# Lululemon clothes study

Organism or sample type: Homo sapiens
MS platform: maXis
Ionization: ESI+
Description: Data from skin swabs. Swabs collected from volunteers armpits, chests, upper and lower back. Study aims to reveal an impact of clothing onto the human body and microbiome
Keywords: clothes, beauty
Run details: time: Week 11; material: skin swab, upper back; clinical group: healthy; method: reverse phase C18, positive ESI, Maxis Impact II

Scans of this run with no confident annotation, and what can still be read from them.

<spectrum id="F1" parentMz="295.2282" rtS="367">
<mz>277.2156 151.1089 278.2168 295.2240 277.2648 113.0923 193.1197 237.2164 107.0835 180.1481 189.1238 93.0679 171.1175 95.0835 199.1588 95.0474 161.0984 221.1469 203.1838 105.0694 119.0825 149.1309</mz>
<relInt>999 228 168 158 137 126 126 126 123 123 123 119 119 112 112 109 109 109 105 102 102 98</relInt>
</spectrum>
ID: Ion formula probably C18H31O3+. Some main peaks are unassigned, so the spectrum may be mixed.

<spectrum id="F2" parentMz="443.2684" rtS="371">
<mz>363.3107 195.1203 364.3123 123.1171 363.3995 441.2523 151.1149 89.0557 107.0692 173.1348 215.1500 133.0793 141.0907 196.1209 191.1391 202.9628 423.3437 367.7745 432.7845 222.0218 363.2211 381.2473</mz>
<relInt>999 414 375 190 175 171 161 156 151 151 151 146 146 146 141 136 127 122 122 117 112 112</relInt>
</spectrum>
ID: Ion formula C20H43O8S+; adduct and structure open. This scan alone may not settle the call.

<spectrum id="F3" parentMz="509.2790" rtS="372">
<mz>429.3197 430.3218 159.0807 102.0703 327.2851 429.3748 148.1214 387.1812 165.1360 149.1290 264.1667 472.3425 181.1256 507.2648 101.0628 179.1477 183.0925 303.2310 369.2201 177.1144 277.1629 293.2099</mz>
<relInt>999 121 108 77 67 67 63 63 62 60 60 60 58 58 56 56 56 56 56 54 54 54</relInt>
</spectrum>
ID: [M+Na]+ of C22H46O9S; a weak lead is C12-alkyl-5-ethoxy-sulfate, CCCCCCCCCCCCOCCOCCOCCOCCOCCOS(=O)(=O)O or something close to it. Likely class: Organic sulfuric acids and derivatives. Another ion of the same compound would help confirm this. (p = 0.60).
Peak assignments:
159.0807: C11H11O+
303.2310: C20H31O2+
429.3197: C22H46NaO6+ loss of SO3

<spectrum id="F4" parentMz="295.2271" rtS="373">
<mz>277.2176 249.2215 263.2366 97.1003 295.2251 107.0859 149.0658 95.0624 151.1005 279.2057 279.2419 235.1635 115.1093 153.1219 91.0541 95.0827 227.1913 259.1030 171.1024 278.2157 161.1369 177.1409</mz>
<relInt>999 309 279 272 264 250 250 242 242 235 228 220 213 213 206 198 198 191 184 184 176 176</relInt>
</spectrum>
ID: Ion formula C18H31O3+; adduct and structure open. Some main peaks are unassigned, so the spectrum may be mixed.

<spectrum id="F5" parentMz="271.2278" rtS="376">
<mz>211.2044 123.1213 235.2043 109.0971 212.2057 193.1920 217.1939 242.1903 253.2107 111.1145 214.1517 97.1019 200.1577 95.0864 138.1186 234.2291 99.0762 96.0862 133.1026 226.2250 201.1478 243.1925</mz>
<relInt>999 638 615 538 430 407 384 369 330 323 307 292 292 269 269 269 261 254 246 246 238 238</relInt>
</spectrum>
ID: Ion formula probably C16H31O3+. This scan alone may not settle the call. Some main peaks are unassigned, so the spectrum may be mixed.

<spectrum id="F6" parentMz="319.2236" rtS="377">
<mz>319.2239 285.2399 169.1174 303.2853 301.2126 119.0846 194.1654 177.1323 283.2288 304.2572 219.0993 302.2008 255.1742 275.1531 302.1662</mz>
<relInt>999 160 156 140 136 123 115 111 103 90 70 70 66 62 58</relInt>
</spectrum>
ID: Ion formula probably C20H31O3+. This scan alone may not settle the call.

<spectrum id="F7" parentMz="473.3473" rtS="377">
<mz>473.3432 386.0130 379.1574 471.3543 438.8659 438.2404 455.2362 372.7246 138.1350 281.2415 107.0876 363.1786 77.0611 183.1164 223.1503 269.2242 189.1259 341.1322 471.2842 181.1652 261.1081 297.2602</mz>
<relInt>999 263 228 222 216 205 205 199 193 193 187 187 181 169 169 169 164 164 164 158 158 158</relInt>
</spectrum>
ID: Ion formula probably C24H50NaO7+. Another ion of the same compound would help confirm this. Some main peaks are unassigned, so the spectrum may be mixed.

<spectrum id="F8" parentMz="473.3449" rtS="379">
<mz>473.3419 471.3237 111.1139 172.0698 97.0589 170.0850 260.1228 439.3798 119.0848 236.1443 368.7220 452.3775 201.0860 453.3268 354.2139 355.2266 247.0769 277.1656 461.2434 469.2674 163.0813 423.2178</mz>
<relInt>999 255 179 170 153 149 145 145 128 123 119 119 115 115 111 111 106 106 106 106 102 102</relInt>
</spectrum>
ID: Ion formula probably C24H50NaO7+. Another ion of the same compound would help confirm this. Some main peaks are unassigned, so the spectrum may be mixed.

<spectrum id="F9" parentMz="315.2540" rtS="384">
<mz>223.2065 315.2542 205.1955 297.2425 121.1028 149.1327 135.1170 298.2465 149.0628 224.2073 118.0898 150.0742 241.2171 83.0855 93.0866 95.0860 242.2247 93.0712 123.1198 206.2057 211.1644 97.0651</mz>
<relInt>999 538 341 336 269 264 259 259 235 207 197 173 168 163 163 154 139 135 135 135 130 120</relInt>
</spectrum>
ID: Likely formula C18H34O4 ([M+H]+, ion C18H35O4+). (p = 0.79).
Peak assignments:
83.0855: C6H11+
93.0712: C7H9+
95.0860: C7H11+
97.0651: C6H9O+
121.1028: C9H13+
135.1170: C10H15+
149.1327: C11H17+
205.1955: C15H25+
223.2065: C15H27O+ loss of C3H8O3
241.2171: C15H29O2+ loss of C3H6O2
297.2425: C18H33O3+ loss of H2O
315.2542: C18H35O4+ precursor

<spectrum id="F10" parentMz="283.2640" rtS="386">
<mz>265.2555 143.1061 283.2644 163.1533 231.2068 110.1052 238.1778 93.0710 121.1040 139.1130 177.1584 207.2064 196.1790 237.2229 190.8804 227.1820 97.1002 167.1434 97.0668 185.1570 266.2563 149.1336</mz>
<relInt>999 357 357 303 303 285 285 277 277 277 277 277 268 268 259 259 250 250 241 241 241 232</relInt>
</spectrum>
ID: Tentatively the lipid FA 18:1 (C18H34O2, [M+H]+). Some main peaks are unassigned, so the spectrum may be mixed.

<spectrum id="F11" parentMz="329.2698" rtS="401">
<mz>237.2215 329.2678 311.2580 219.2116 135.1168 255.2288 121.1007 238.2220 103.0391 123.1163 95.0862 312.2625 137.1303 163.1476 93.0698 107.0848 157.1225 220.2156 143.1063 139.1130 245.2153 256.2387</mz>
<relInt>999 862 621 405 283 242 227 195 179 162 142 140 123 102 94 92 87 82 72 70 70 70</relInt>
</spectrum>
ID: Probably MG 16:1, C19H36O4, as [M+H]+. (p = 0.76).
Peak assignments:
93.0698: C7H9+
95.0862: C7H11+
103.0391: C4H7O3+
107.0848: C8H11+
121.1007: C9H13+
123.1163: C9H15+
135.1168: C10H15+
139.1130: C9H15O+
143.1063: C8H15O2+
157.1225: C9H17O2+
163.1476: C12H19+
219.2116: C16H27+
237.2215: C16H29O+ loss of C3H8O3
311.2580: C19H35O3+ loss of H2O
329.2678: C19H37O4+ precursor

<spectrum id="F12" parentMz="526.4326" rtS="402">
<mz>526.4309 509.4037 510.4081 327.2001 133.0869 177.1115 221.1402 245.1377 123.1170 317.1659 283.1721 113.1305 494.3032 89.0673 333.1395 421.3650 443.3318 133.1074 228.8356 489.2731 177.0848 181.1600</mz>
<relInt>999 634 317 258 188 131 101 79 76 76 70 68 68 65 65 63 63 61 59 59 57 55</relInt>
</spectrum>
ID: Likely formula C27H56O8 ([M+NH4]+, ion C27H60NO8+). Likely class: Organooxygen compounds. This scan alone may not settle the call. (p = 0.85).
Peak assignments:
123.1170: C9H15+
181.1600: C12H21O+
245.1377: C12H21O5+
327.2001: C14H31O8+
509.4037: C27H57O8+ loss of NH3
526.4309: C27H60NO8+ precursor
Ranked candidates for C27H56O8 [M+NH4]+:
CCCCCCCCCCCCCOCCOCCOCCOCCOCCOCCOCCO (0.18)
CC(C)CCCCCCCCCCOCCOCCOCCOCCOCCOCCOCCO (0.13)
none of these (0.69)

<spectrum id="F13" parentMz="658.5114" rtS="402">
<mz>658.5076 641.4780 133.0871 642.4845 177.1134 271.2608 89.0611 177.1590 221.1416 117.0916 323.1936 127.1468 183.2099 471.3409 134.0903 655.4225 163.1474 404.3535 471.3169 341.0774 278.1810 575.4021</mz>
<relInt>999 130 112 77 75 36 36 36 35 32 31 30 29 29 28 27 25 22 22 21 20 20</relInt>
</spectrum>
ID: Ion formula probably C33H72NO11+. (p = 0.75).
Peak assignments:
89.0611: C4H9O2+
117.0916: C6H13O2+
127.1468: C9H19+
133.0871: C6H13O3+
163.1474: C12H19+
177.1134: C8H17O4+
183.2099: C13H27+
271.2608: C17H35O2+
471.3169: C22H47O10+
641.4780: C33H69O11+ loss of NH3
642.4845: C32H68NO11+ loss of CH4
658.5076: C33H72NO11+ precursor

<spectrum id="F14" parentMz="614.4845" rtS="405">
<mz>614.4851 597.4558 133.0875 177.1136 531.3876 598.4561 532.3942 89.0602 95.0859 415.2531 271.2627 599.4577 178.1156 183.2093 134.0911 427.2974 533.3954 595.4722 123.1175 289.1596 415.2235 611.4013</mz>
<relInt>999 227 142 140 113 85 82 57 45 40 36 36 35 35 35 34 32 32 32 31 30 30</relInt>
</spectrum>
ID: Ion formula probably C31H68NO10+. (p = 0.58).
Peak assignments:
89.0602: C4H9O2+
95.0859: C7H11+
123.1175: C9H15+
133.0875: C6H13O3+
177.1136: C8H17O4+
183.2093: C13H27+
271.2627: C17H35O2+
415.2531: C18H39O10+
597.4558: C31H65O10+ loss of NH3
598.4561: C30H64NO10+ loss of CH4
614.4851: C31H68NO10+ precursor

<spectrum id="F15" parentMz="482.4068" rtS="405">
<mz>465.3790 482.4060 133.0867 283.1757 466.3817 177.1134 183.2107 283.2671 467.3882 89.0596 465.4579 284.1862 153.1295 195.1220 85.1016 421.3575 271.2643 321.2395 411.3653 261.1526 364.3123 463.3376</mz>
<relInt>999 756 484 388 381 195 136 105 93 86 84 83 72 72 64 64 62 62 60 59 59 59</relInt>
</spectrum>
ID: Likely formula C25H52O7 ([M+NH4]+, ion C25H56NO7+). Likely class: Organooxygen compounds. (p = 0.85).
Peak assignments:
85.1016: C6H13+
183.2107: C13H27+
195.1220: C8H19O5+
283.1757: C12H27O7+
421.3575: C23H49O6+ loss of C2H7NO
465.3790: C25H53O7+ loss of NH3
482.4060: C25H56NO7+ precursor
Ranked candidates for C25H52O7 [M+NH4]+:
CCCCCCCCCCCCCOCCOCCOCCOCCOCCOCCO (0.33)
CC(C)CCCCCCCCCCOCCOCCOCCOCCOCCOCCO (0.15)
none of these (0.52)
